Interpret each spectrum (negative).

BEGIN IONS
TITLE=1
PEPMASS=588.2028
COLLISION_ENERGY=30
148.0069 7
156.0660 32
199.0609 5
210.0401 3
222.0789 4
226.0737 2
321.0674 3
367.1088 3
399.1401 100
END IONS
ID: Formula candidates: C28H34N3O9S-, score 0.10. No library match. RT = 1.3 min

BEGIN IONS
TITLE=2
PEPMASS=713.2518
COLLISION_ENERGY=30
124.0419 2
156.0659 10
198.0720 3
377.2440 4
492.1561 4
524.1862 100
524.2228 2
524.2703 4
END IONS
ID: Formula candidates: C30H41N4O16-, score 0.13. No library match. RT = 1.1 min

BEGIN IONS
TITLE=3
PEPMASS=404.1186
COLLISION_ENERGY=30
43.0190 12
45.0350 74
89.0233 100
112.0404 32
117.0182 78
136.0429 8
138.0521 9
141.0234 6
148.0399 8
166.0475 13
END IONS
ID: Tentative composition C16H22NO11-. RT = 1.1 min.
Assigned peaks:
m/z 43.0190 C2H3O-
m/z 45.0350 C2H5O-
m/z 89.0233 C3H5O3-
m/z 112.0404 C5H6NO2-
m/z 117.0182 C4H5O4-
m/z 148.0399 C8H6NO2-

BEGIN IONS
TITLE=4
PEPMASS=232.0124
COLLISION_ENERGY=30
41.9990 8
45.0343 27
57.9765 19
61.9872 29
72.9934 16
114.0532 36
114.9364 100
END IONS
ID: By mass alone: 72.9934 C2HO3-, 45.0343 C2H5O-. No formula scored well. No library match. The spectrum may be mixed. RT = 1.4 min

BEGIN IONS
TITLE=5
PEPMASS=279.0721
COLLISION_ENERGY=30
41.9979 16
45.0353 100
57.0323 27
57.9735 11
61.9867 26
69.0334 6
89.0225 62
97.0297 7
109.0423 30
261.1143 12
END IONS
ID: Tentative composition C10H15O9-. Another ion of the same compound would help confirm this. Much of the strong signal is not assigned to this ion. RT = 1.2 min

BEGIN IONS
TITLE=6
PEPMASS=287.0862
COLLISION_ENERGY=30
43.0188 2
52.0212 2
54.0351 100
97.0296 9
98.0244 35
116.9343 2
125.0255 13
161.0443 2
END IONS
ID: By mass alone: 54.0351 C3H4N-. Formula candidates: C11H15N2O7-, score 0.10. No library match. RT = 1.3 min

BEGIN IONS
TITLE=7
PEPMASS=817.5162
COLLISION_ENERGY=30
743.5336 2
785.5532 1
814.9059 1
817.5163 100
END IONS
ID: Tentative composition C43H78O12P-. Another ion of the same compound would help confirm this. RT = 1.0 min

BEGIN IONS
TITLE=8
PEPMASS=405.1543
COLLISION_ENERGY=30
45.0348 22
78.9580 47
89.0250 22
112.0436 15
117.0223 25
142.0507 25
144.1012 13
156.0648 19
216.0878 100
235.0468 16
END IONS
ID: By mass alone: 142.0507 C6H8NO3-, 45.0348 C2H5O-. No formula scored well. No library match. RT = 1.1 min

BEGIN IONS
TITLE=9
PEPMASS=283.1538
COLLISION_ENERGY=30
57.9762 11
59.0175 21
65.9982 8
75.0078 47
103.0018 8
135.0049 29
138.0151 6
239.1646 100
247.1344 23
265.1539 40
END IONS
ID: Tentative composition C15H23O5-. This scan alone may not settle the call. The spectrum may be mixed. RT = 1.4 min.
Assigned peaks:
m/z 75.0078 C2H3O3-
m/z 239.1646 C14H23O3- loss of CO2
m/z 247.1344 C15H19O3- loss of 2 H2O

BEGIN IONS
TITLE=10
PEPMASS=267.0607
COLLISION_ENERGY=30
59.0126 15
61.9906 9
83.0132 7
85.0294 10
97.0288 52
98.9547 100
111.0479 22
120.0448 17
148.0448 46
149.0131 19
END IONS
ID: By mass alone: 85.0294 C4H5O2-, 59.0126 C2H3O2-. No formula scored well. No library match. RT = 1.3 min

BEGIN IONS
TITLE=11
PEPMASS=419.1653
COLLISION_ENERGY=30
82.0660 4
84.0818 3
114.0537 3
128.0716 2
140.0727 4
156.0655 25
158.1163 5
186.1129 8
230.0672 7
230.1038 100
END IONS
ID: Tentative composition C20H28NaO8-. Another ion of the same compound would help confirm this. Much of the strong signal is not assigned to this ion. RT = 1.3 min

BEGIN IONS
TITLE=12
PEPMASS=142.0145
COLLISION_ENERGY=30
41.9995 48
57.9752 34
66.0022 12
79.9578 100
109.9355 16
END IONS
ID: Tentative composition C5H4NO4-. This scan alone may not settle the call. Much of the strong signal is not assigned to this ion. The spectrum may be mixed. RT = 1.4 min

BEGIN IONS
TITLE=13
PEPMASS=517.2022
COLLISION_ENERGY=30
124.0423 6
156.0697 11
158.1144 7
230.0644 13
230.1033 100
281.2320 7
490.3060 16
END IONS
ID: Formula candidates: C26H33N2O7S-, score 0.08. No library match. The spectrum may be mixed. RT = 1.4 min

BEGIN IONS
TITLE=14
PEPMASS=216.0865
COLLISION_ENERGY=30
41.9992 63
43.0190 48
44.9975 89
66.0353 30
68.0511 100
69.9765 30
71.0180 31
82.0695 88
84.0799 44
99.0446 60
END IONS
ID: Ion C9H14NO5-, likely [M-H]- of C9H15NO5; structure open. This scan alone may not settle the call. RT = 1.1 min.
Assigned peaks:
m/z 41.9992 CNO-
m/z 43.0190 C2H3O-
m/z 44.9975 CHO2-
m/z 66.0353 C4H4N-
m/z 68.0511 C4H6N-
m/z 99.0446 C5H7O2-

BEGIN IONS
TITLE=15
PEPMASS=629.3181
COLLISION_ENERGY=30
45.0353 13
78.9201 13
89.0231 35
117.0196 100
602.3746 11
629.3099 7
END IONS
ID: By mass alone: 89.0231 C3H5O3-, 45.0353 C2H5O-. Often a marker: 89.0231 (lactate); isomers are possible. No formula scored well. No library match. RT = 1.0 min

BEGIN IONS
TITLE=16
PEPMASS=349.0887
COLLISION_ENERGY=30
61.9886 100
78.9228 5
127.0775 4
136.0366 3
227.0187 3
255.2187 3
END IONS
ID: Formula candidates: C12H17N2O10-, score 0.45. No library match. The spectrum may be mixed. RT = 1.1 min

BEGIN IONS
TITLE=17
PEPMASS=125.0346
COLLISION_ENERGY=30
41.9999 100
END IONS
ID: Ion formula C5H5N2O2-; adduct and structure open. This scan alone may not settle the call. RT = 1.2 min.
Chance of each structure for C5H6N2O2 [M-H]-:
Thymine, Cc1cnc(O)nc1O, p=0.17
none of these, p=0.83
Assigned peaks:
m/z 41.9999 CNO- loss of C4H5NO

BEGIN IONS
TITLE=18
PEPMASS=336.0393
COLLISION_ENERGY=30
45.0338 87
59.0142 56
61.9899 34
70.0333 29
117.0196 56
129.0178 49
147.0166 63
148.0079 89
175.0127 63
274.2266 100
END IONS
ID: By mass alone: 59.0142 C2H3O2-, 45.0338 C2H5O-. No formula scored well. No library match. The spectrum may be mixed. RT = 1.4 min

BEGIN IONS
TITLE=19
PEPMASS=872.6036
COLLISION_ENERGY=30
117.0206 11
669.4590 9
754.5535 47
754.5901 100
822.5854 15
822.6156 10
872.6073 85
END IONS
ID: Ion formula C47H87NO11P-; adduct and structure open. Another ion of the same compound would help confirm this. RT = 1.2 min

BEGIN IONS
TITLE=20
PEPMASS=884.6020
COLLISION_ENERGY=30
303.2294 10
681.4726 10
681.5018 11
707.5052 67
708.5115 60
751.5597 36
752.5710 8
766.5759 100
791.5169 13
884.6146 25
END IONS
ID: Tentative composition C48H87NO11P-. Another ion of the same compound would help confirm this. RT = 1.0 min.
Assigned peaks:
m/z 303.2294 C20H31O2-
m/z 681.4726 C35H70O10P-
m/z 708.5115 C37H75NO9P-
m/z 751.5597 C44H80O7P-

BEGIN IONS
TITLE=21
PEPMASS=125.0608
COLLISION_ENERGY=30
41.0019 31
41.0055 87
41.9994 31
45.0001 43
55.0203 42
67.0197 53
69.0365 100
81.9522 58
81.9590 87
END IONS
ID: Tentative composition C7H9O2-. Much of the strong signal is not assigned to this ion. The spectrum may be mixed. RT = 1.1 min

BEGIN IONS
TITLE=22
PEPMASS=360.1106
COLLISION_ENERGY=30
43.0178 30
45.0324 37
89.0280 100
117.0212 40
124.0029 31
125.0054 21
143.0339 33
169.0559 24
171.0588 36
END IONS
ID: Ion C13H23NNaO7S-, likely [M-H+HCOONa]- of C12H23NO5S; structure open. Another ion of the same compound would help confirm this. The spectrum may be mixed. RT = 1.4 min.
Assigned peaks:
m/z 43.0178 C2H3O-
m/z 143.0339 C6H7O4-

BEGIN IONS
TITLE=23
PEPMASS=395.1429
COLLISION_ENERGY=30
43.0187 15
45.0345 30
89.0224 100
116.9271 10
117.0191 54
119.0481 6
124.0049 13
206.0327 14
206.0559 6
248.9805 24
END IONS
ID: By mass alone: 45.0345 C2H5O-, 43.0187 C2H3O-. No formula scored well. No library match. RT = 1.2 min

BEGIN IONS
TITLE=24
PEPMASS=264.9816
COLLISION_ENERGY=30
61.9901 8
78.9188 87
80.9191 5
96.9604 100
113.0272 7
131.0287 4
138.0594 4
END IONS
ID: Likely inorganic or metal-containing ion. The spectrum may be mixed. RT = 1.0 min

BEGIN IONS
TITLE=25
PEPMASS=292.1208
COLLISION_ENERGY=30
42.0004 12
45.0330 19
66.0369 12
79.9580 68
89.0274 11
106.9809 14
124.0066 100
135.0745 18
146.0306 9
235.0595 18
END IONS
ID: By mass alone: 45.0330 C2H5O-. Formula candidates: C12H22NO5S-, score 0.15. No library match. RT = 1.1 min

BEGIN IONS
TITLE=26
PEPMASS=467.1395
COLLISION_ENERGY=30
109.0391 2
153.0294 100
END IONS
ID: Formula candidates: C23H23N4O5S-, score 0.25. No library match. RT = 1.4 min

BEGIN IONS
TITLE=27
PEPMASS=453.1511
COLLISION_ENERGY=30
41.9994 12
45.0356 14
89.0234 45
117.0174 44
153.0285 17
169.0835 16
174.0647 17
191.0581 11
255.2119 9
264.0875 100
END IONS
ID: By mass alone: 89.0234 C3H5O3-, 45.0356 C2H5O-. Often a marker: 89.0234 (lactate); isomers are possible. No formula scored well. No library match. RT = 1.2 min

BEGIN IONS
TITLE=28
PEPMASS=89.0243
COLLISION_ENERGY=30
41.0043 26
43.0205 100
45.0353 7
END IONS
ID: Tentative composition C3H5O3-. May be an in-source fragment. RT = 1.1 min

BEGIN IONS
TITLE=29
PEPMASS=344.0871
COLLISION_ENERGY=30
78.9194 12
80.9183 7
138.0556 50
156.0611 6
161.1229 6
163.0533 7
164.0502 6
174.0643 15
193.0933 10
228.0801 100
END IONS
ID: Formula candidates: C14H13F3N3O4-, score 0.19. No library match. RT = 0.9 min

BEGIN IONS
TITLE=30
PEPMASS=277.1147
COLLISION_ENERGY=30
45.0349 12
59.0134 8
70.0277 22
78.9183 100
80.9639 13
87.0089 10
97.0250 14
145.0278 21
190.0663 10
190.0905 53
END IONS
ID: By mass alone: 87.0089 C3H3O3-, 59.0134 C2H3O2-, 45.0349 C2H5O-. No formula scored well. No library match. The spectrum may be mixed. RT = 1.0 min

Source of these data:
Mass spectrometer: ABI Sciex 6600 TripleTOF
Study design: Two symbiotic corals, the stony coral Galaxea fascicularis and the soft coral Clavularia inflata, were exposed to acute heat stress (33 °C for 72 h) or kept at 27 °C. Whole holobiont metabolomes were compared to identify lineage-specific thermal responses.
Method: HILIC, negative mode
Run type: pooled QC
Sample: chromatography: HILIC; ACQUITY UPLC BEH Amide (100 x 2.1mm,1.7um); material: Holobiont; sample source: holobiont
Project: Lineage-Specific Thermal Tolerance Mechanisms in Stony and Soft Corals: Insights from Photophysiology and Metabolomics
